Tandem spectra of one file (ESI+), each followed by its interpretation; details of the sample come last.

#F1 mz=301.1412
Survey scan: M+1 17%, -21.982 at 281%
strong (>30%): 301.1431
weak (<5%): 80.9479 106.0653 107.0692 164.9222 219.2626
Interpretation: The ion is C16H22NaO4+. This ion alone may not settle the call. Retention time: 18 s. Energy setting: 30.

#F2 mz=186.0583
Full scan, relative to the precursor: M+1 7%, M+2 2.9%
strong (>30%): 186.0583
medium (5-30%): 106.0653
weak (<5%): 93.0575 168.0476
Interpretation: Best ion formula, uncertain: C8H12NO2S+. The call may need more than this one scan. Retention time: 18 s. Energy setting: 30.
Fragment ions: 93.0575 C6H7N+•; 106.0653 C7H8N+ (CH4O2S lost); 168.0476 C8H10NOS+ (H2O lost); 186.0583 C8H12NO2S+ precursor

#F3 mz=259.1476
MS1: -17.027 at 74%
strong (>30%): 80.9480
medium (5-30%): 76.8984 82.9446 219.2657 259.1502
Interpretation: Best ion formula, uncertain: C12H23N2O2S+. This ion alone may not settle the call. Retention time: 19 s. Energy setting: 30.

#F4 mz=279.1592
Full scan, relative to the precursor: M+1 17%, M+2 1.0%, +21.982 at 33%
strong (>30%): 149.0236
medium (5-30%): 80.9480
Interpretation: [M+H]+ of C16H22O4; a weak lead is Dibutyl phthalate, CCCCOC(=O)c1ccccc1C(=O)OCCCC or something close to it. Class: Benzene and substituted derivatives. Retention time: 19 s. Energy setting: 30.
Fragment ions: 149.0236 C8H5O3+ (C8H18O lost)
Chance of each structure for C16H22O4 [M+H]+: Dibutyl phthalate, CCCCOC(=O)c1ccccc1C(=O)OCCCC: 0.47; Diisobutyl phthalate, CC(C)COC(=O)c1ccccc1C(=O)OCC(C)C: 0.08; Octyl hydrogen phthalate, CCCCCCCCOC(=O)c1ccccc1C(=O)O: 0.05; Butyl isobutyl phthalate, CCCCOC(=O)c1ccccc1C(=O)OCC(C)C: 0.04; other: 0.36

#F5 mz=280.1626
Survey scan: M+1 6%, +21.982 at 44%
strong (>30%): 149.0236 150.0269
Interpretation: The ion is C16H23O4+. Class: Benzene and substituted derivatives. What was isolated is the M+1 isotope of that ion. Retention time: 19 s. Energy setting: 30.

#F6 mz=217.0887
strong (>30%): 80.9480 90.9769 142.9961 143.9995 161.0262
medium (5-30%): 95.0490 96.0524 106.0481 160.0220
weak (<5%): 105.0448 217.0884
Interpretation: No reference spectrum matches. No formula scored well. Precursor loses C4H8 to 161.0262. Low-mass fragments fit 95.0490 C6H7O+. Retention time: 19 s. Energy setting: 30.

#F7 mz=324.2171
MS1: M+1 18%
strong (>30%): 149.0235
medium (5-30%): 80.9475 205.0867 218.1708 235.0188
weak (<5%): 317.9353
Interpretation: C18H30NO4+; most likely C18H26O4 as [M+NH4]+. No structure assigned. Class: Benzene and substituted derivatives. Retention time: 20 s. Energy setting: 30.
Fragment ions: 149.0235 C8H5O3+ (C10H25NO lost)
Chance of each structure for C18H26O4 [M+NH4]+: 1-O-butyl 2-O-hexyl benzene-1,2-dicarboxylate, CCCCCCOC(=O)c1ccccc1C(=O)OCCCC: 0.12; other: 0.88

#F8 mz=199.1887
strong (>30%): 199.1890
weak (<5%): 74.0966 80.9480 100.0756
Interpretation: Best ion formula, uncertain: C12H24NO+. What was isolated is the M+1 isotope of that ion. Retention time: 20 s. Energy setting: 30.

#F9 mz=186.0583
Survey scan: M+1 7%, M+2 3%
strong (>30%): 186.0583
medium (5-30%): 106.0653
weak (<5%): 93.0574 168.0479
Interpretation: Best ion formula, uncertain: C8H12NO2S+. The call may need more than this one scan. Retention time: 20 s. Energy setting: 30.
Fragment ions: 93.0574 C6H7N+•; 106.0653 C7H8N+ (CH4O2S lost); 168.0479 C8H10NOS+ (H2O lost); 186.0583 C8H12NO2S+ precursor

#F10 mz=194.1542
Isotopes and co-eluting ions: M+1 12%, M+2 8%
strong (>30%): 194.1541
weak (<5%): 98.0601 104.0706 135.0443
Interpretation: The ion is C12H20NO+. This ion alone may not settle the call. Retention time: 20 s. Energy setting: 30.

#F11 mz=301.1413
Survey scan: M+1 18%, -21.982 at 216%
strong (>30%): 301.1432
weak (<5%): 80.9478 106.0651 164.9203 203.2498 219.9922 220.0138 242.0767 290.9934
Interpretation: The ion is C16H22NaO4+. This ion alone may not settle the call. Retention time: 20 s. Energy setting: 30.

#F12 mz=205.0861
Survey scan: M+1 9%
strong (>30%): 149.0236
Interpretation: Best ion formula, uncertain: C12H13O3+. Retention time: 21 s. Energy setting: 30.
Fragment ions: 149.0236 C8H5O3+ (C4H8 lost)

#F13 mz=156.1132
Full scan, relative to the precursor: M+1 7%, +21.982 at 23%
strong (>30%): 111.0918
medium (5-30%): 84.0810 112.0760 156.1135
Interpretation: C7H14N3O+; most likely C7H13N3O as [M+H]+. No structure assigned. Class: Carboxylic acids and derivatives. Retention time: 21 s. Energy setting: 30.
Fragment ions: 84.0810 C5H10N+ (C2H4N2O lost); 111.0918 C6H11N2+ (CH3NO lost); 112.0760 C6H10NO+ (CH4N2 lost); 156.1135 C7H14N3O+ precursor

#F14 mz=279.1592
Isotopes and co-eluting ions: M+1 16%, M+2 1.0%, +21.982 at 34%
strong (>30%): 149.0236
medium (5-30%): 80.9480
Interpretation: [M+H]+ of C16H22O4; a weak lead is Dibutyl phthalate, CCCCOC(=O)c1ccccc1C(=O)OCCCC or something close to it. Class: Benzene and substituted derivatives. Retention time: 21 s. Energy setting: 30.
Fragment ions: 149.0236 C8H5O3+ (C8H18O lost)
Chance of each structure for C16H22O4 [M+H]+: Dibutyl phthalate, CCCCOC(=O)c1ccccc1C(=O)OCCCC: 0.47; Diisobutyl phthalate, CC(C)COC(=O)c1ccccc1C(=O)OCC(C)C: 0.08; Octyl hydrogen phthalate, CCCCCCCCOC(=O)c1ccccc1C(=O)O: 0.05; Butyl isobutyl phthalate, CCCCOC(=O)c1ccccc1C(=O)OCC(C)C: 0.04; other: 0.36

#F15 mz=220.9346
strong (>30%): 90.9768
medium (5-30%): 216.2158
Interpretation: Likely inorganic or metal-containing ion. Retention time: 21 s. Energy setting: 30.

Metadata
Source: Arabidopsis thaliana
MS platform: Thermo Q Exactive HF hybrid Orbitrap
Sample: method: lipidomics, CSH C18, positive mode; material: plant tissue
Data set: Arabidopsis Nit1 knockout metabolomics
